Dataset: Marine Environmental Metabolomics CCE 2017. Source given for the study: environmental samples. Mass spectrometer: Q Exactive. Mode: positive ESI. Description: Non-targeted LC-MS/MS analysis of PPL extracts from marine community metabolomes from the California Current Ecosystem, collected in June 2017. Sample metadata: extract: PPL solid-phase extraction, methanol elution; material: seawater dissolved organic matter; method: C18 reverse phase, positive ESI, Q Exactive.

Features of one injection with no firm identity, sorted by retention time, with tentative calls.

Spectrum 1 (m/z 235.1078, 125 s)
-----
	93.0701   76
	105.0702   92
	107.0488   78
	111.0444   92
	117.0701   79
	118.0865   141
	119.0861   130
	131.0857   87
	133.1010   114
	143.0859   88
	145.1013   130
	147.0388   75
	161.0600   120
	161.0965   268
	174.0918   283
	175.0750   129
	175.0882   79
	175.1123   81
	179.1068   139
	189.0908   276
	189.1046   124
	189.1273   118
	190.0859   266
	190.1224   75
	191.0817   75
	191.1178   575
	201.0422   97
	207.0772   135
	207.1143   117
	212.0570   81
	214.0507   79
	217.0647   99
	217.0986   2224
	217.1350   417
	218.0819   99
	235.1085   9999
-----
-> Small ions: 133.1010 C10H13+, 119.0861 C9H11+.

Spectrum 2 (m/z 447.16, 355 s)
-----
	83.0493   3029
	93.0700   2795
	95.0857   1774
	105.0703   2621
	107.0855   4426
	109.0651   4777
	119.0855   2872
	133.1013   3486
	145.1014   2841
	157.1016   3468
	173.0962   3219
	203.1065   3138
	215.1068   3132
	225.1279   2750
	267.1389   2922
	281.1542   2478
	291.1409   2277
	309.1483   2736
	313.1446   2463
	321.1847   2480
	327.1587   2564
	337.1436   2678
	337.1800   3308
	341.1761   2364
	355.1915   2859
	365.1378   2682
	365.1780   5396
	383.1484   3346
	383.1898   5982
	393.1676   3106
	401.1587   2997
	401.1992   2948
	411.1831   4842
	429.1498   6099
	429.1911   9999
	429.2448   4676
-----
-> Small ions: 133.1013 C10H13+, 119.0855 C9H11+, 109.0651 C7H9O+, 107.0855 C8H11+, 105.0703 C8H9+, 95.0857 C7H11+, 93.0700 C7H9+, 83.0493 C5H7O+.

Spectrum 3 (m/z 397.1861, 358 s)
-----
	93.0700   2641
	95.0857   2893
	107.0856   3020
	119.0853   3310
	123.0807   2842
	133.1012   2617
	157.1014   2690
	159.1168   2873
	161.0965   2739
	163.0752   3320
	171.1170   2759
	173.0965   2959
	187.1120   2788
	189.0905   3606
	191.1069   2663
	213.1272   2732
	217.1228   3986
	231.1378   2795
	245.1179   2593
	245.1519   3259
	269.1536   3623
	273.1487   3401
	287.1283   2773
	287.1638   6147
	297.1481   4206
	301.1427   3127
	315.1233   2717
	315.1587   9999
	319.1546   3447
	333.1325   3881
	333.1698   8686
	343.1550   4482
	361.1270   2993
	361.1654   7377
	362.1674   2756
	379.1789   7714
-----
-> Small ions: 171.1170 C13H15+, 159.1168 C12H15+, 133.1012 C10H13+, 123.0807 C8H11O+, 119.0853 C9H11+, 107.0856 C8H11+, 95.0857 C7H11+, 93.0700 C7H9+.

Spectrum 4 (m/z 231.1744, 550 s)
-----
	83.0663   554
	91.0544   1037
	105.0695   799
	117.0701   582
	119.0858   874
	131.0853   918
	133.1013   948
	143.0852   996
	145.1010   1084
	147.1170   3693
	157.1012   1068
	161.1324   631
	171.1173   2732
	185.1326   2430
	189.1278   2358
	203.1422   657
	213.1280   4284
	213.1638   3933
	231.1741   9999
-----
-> Small ions: 171.1173 C13H15+, 161.1324 C12H17+, 147.1170 C11H15+, 143.0852 C11H11+, 133.1013 C10H13+, 131.0853 C10H11+, 119.0858 C9H11+, 117.0701 C9H9+, 105.0695 C8H9+, 91.0544 C7H7+. Commonly read as 91.0544 (benzyl or tropylium), though other structures fit.

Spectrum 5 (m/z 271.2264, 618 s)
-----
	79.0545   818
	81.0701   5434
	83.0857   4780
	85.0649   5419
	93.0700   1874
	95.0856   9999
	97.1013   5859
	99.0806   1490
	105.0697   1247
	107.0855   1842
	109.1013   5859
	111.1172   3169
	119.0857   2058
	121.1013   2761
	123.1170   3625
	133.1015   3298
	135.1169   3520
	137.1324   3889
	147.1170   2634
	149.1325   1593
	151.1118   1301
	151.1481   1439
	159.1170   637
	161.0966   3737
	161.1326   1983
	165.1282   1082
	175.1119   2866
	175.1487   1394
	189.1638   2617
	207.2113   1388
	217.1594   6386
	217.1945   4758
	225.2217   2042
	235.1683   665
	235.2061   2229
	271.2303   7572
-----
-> Small ions: 151.1481 C11H19+, 137.1324 C10H17+, 123.1170 C9H15+, 111.1172 C8H15+, 109.1013 C8H13+, 99.0806 C6H11O+, 97.1013 C7H13+, 95.0856 C7H11+, 85.0649 C5H9O+, 83.0857 C6H11+, 81.0701 C6H9+.

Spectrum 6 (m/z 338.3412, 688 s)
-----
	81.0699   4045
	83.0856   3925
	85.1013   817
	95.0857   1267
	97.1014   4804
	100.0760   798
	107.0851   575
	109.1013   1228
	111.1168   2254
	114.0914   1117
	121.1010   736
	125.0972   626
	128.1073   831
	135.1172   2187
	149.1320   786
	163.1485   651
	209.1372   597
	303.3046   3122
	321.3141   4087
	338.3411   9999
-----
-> Small ions: 135.1172 C10H15+, 128.1073 C7H14NO+, 121.1010 C9H13+, 114.0914 C6H12NO+, 111.1168 C8H15+, 109.1013 C8H13+, 100.0760 C5H10NO+, 97.1014 C7H13+, 95.0857 C7H11+, 85.1013 C6H13+, 83.0856 C6H11+, 81.0699 C6H9+.
